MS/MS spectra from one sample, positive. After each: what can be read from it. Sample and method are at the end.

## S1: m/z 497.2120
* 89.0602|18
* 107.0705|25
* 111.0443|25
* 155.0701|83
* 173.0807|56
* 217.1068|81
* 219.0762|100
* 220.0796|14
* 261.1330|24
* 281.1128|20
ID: Probably not a sample metabolite as such: magnesium adduct ion, MgC17H37N4O9S+. Retention time: 3.8 min.

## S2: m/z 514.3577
* 89.0602|13 (C4H9O2+)
* 103.0757|100 (C5H11O2+)
* 133.0859|7
* 147.1014|34 (C7H15O3+)
* 155.0701|10
* 173.0808|8 (C8H13O4+)
* 217.1068|15 (C10H17O5+)
* 219.0762|19
* 281.1131|6
* 514.3581|57 (precursor)
ID: Best ion formula, uncertain: C24H52NO10+. Another ion of the same compound would help confirm this. Retention time: 3.8 min.

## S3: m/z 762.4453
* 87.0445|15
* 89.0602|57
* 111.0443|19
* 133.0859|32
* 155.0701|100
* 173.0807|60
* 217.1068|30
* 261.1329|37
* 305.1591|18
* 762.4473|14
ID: Low-mass fragments fit 111.0443 C6H7O2+, 89.0602 C4H9O2+, 87.0445 C4H7O2+. Possible markers: 89.0602 (polyethylene glycol unit). Formula: undetermined. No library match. Retention time: 3.8 min.

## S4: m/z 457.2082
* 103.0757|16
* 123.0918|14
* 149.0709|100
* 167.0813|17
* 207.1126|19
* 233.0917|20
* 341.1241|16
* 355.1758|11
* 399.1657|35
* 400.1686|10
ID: Low-mass fragments fit 123.0918 C7H11N2+, 103.0757 C5H11O2+. Ranked ion formulas (unconfirmed): C23H29N4O6+ 0.39. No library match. Retention time: 3.8 min.

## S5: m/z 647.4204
* 87.0446|15 (C4H7O2+)
* 87.0809|17 (C5H11O+)
* 89.0602|89 (C4H9O2+)
* 103.0757|100 (C5H11O2+)
* 117.0911|13 (C6H13O2+)
* 131.1067|25 (C7H15O2+)
* 133.0860|30
* 147.1014|28 (C7H15O3+)
* 155.0704|14
* 175.1352|7
ID: Best ion formula, uncertain: C30H63O14+. Retention time: 3.9 min.
Candidates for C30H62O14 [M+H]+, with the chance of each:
  CCCOCCOCCOCCOCCOCCOCCOCCOCCOCCOCCOCCOCCOCCOC, p=8%
  COCCOCCOCCOCCOCCOCCOCCOCCOCCOCCOCCOCCOCCOC(C)C (in silico), p=4%
  not listed, p=88%

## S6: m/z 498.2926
* 89.0602|45 (C4H9O2+)
* 103.0757|40 (C5H11O2+)
* 111.0444|21 (C6H7O2+)
* 133.0857|17
* 155.0701|100
* 173.0807|67 (C8H13O4+)
* 217.1068|41 (C10H17O5+)
* 261.1330|37 (C12H21O6+)
* 305.1594|15 (C14H25O7+)
* 481.2640|22 (C22H41O11+ (NH3 lost))
ID: Likely formula C22H40O11 ([M+NH4]+, ion C22H44NO11+). Retention time: 3.9 min.

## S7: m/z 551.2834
* 111.0443|2 (C6H7O2+)
* 155.0701|2
* 173.0831|1
* 201.0752|1 (C9H13O5+)
* 217.1066|1 (C10H17O5+)
* 247.0813|1 (C10H15O7+)
* 273.0963|6 (C12H17O7+)
* 274.1042|1 (C12H18O7+•)
* 495.2774|1
* 551.2822|100 (precursor)
ID: Likely formula C24H48O11 ([M+K]+, ion C24H48KO11+). Another ion of the same compound would help confirm this. Retention time: 3.9 min.

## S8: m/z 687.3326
* 111.0442|20 (C6H7O2+)
* 149.0708|29 (C8H9N2O+)
* 155.0701|100
* 173.0807|37 (C8H13O4+)
* 193.0969|31 (C10H13N2O2+)
* 217.1067|57 (C10H17O5+)
* 259.1073|35 (C14H15N2O3+)
* 261.1330|15 (C12H21O6+)
* 365.1700|25 (C18H25N2O6+)
* 433.2061|34 (C20H33O10+)
ID: Best ion formula, uncertain: C32H51N2O14+. Retention time: 3.9 min.

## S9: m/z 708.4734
* 87.0810|27 (C5H11O+)
* 89.0602|82 (C4H9O2+)
* 103.0757|100 (C5H11O2+)
* 117.0911|15 (C6H13O2+)
* 131.1067|34 (C7H15O2+)
* 133.0860|21
* 147.1015|34 (C7H15O3+)
* 175.1329|13 (C9H19O3+)
* 219.0762|10
* 708.4738|17 (precursor)
ID: Likely formula C32H66O15 ([M+NH4]+, ion C32H70NO15+). Retention time: 3.9 min.

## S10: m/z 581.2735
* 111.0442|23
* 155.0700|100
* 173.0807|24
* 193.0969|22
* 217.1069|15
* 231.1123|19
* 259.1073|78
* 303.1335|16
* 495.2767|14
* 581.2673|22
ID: Low-mass fragments fit 111.0442 C6H7O2+. Formula: undetermined. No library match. Retention time: 3.9 min.

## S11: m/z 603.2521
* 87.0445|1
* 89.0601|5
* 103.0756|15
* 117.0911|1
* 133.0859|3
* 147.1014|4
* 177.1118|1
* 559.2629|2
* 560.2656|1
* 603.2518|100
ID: Losses from the precursor: CO2 to 559.2629. Low-mass fragments fit 103.0756 C5H11O2+, 89.0601 C4H9O2+, 87.0445 C4H7O2+. Possible markers: 89.0601 (polyethylene glycol unit). Ranked ion formulas (unconfirmed): C24H43O17+ 0.30. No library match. Retention time: 3.9 min.

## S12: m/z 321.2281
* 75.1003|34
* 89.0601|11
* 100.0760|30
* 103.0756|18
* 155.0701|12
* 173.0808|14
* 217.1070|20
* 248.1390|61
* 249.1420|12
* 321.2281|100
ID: Low-mass fragments fit 103.0756 C5H11O2+, 100.0760 C5H10NO+, 89.0601 C4H9O2+. Possible markers: 89.0601 (polyethylene glycol unit). Formula: undetermined. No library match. Retention time: 3.9 min.

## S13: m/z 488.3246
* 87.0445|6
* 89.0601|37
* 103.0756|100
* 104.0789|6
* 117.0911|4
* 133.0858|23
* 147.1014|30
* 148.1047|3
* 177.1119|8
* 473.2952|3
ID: Likely formula C22H44O10 ([M+NH4]+, ion C22H48NO10+). What was isolated is the M+2 isotope of that ion. Retention time: 3.9 min.

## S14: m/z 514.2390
* 107.0705|23 (C4H11O3+)
* 111.0442|20 (C6H7O2+)
* 155.0701|56
* 173.0807|39 (C8H13O4+)
* 217.1068|68 (C10H17O5+)
* 219.0760|100 (C11H11N2O3+)
* 261.1327|18
* 268.0830|17 (C12H14NO6+)
* 281.1126|38 (C13H17N2O5+)
* 497.2122|29 (C23H33N2O10+ (NH3 lost))
ID: Best ion formula, uncertain: C23H36N3O10+. Retention time: 3.9 min.

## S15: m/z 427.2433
* 83.0860|44 (C6H11+)
* 89.0602|52 (C4H9O2+)
* 103.0757|57 (C5H11O2+)
* 117.0912|25 (C6H13O2+)
* 133.0859|30
* 147.1014|18 (C7H15O3+)
* 193.0606|100 (C9H9N2O3+)
* 211.0711|29 (C9H11N2O4+)
* 251.1022|70 (C12H15N2O4+)
* 327.1546|17 (C15H23N2O6+)
ID: Best ion formula, uncertain: C21H35N2O7+. Retention time: 3.9 min.

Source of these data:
Organism: Homo sapiens
Acquired on: Q Exactive
Preparation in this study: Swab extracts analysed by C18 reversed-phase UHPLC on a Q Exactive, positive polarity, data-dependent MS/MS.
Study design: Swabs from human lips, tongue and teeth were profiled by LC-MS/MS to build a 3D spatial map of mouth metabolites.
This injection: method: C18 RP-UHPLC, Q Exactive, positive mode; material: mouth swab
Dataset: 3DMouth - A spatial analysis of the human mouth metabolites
Keywords: Human, Swab, Mouth, Teeth
Accession: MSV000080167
